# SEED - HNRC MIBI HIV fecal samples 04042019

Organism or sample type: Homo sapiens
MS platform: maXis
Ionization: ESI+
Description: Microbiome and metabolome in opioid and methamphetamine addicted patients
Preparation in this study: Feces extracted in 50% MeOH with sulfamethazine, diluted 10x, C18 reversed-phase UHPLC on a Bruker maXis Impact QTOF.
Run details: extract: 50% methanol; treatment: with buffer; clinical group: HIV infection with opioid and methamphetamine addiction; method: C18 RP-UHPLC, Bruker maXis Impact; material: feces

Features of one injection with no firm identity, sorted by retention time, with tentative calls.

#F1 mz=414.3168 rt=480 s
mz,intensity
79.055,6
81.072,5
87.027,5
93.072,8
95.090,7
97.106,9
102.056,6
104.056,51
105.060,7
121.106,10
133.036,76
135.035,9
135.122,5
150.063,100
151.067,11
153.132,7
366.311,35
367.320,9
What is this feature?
Low-mass fragments fit 102.056 C4H8NO2+, 79.055 C6H7+.

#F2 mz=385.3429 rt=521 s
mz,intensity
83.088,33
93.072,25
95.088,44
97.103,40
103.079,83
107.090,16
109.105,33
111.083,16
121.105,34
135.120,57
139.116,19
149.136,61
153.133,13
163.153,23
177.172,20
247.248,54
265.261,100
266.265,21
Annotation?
Not annotated.

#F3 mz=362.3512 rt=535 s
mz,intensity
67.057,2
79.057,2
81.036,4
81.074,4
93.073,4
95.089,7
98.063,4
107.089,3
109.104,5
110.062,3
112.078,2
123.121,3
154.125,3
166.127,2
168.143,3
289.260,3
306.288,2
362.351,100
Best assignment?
Losses from the precursor: C4H8 to 306.288.

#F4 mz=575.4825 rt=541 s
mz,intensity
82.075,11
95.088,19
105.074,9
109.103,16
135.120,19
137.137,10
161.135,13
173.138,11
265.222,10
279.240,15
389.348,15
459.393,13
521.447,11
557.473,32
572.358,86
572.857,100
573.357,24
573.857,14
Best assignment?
Losses from the precursor: H2O to 557.473. Low-mass fragments fit 109.103 C8H13+.

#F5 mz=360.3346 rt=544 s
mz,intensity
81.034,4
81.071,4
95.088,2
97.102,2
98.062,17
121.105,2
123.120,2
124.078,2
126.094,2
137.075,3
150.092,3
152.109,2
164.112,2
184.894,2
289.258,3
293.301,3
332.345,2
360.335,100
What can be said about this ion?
Low-mass fragments fit 97.102 C7H13+, 81.071 C6H9+, 81.034 C5H5O+.

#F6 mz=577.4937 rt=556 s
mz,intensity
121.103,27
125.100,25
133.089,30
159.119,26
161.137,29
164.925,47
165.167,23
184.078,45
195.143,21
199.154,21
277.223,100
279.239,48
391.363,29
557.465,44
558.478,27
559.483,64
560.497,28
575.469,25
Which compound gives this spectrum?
Losses from the precursor: H2O to 559.483. Low-mass fragments fit 121.103 C9H13+.

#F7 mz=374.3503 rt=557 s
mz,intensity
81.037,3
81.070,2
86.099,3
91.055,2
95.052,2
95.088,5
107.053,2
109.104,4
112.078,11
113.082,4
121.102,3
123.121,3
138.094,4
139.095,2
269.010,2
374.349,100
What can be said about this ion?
Low-mass fragments fit 121.102 C9H13+, 91.055 C7H7+, 81.070 C6H9+. Possible markers: 91.055 (benzyl or tropylium).

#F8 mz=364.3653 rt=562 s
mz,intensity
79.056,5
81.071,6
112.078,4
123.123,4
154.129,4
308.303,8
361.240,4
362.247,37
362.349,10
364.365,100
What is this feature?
Losses from the precursor: C4H8 to 308.303. Low-mass fragments fit 81.071 C6H9+, 79.056 C6H7+.

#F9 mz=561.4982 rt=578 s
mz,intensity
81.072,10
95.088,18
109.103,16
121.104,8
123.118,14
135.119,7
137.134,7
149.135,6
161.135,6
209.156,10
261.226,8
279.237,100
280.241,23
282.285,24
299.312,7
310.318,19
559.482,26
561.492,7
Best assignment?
Low-mass fragments fit 137.134 C10H17+, 123.118 C9H15+.

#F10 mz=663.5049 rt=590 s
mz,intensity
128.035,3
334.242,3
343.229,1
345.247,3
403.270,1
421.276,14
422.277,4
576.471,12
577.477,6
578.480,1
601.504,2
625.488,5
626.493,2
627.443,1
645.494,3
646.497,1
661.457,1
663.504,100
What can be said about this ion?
Losses from the precursor: H2O to 645.494. Low-mass fragments fit 128.035 C5H6NO3+.

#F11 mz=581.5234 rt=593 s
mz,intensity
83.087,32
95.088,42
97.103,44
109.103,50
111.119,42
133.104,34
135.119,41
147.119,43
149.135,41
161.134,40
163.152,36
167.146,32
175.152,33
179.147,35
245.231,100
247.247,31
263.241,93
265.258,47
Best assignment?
Unknown.

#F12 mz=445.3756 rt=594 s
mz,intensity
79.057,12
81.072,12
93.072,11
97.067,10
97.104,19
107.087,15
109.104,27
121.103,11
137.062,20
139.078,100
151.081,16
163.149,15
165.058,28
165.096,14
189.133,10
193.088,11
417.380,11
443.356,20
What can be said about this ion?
Losses from the precursor: CO to 417.380. Low-mass fragments fit 163.149 C12H19+, 107.087 C8H11+.

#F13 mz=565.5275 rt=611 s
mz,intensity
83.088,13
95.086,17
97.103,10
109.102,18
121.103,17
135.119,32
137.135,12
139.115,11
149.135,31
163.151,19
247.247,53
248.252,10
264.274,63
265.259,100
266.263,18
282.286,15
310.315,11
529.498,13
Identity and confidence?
Low-mass fragments fit 109.102 C8H13+, 95.086 C7H11+.

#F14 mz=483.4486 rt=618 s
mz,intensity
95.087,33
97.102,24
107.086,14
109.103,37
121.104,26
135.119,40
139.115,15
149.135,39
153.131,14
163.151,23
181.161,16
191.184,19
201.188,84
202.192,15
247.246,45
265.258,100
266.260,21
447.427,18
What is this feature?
Losses from the precursor: 2 H2O to 447.427. Low-mass fragments fit 107.086 C8H11+, 97.102 C7H13+.

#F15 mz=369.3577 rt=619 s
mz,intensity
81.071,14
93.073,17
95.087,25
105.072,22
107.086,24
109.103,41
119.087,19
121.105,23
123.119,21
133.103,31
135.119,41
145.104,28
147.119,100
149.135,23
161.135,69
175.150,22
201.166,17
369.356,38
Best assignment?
Low-mass fragments fit 133.103 C10H13+, 107.086 C8H11+, 95.087 C7H11+, 81.071 C6H9+.

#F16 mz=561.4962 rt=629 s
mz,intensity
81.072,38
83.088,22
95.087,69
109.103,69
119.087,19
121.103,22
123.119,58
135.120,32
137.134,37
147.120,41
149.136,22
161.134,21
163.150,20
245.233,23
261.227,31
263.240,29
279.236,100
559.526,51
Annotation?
Low-mass fragments fit 161.134 C12H17+, 119.087 C9H11+.

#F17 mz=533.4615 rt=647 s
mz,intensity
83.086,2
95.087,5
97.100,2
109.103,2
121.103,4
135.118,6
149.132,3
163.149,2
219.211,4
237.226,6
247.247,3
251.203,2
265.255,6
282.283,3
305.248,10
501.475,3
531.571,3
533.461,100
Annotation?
Tentative composition C34H61O4+. This scan alone may not settle the call.

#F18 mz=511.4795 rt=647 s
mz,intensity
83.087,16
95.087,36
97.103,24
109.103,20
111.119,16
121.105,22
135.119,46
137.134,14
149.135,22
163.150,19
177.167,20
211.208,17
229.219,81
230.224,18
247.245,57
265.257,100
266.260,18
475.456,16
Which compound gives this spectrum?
Low-mass fragments fit 163.150 C12H19+, 95.087 C7H11+, 83.087 C6H11+.

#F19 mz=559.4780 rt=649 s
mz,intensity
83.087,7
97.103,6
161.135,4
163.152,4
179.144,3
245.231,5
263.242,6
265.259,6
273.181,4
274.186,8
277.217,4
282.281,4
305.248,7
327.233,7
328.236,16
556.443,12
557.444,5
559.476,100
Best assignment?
Unassigned.

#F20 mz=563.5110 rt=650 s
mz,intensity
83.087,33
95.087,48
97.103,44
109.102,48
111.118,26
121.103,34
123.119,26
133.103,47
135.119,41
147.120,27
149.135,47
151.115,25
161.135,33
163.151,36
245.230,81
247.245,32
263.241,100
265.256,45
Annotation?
Low-mass fragments fit 121.103 C9H13+, 111.118 C8H15+, 109.102 C8H13+, 83.087 C6H11+.

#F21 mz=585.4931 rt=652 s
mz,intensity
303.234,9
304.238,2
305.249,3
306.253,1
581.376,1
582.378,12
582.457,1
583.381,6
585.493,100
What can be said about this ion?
Tentative composition C38H65O4+. This ion alone may not settle the call.

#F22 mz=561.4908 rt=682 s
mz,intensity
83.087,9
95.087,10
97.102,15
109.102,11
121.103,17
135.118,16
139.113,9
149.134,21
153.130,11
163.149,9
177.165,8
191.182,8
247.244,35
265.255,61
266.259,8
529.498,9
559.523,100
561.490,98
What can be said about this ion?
Low-mass fragments fit 163.149 C12H19+, 149.134 C11H17+, 135.118 C10H15+, 109.102 C8H13+, 97.102 C7H13+, 95.087 C7H11+, 83.087 C6H11+.

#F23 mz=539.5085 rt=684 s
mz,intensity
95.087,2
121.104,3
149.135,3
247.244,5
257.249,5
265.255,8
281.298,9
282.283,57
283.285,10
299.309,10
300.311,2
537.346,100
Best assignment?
Tentative composition C34H67O4+. This spectrum alone may not be enough to confirm it. Some main peaks are unassigned, so the spectrum may be mixed.
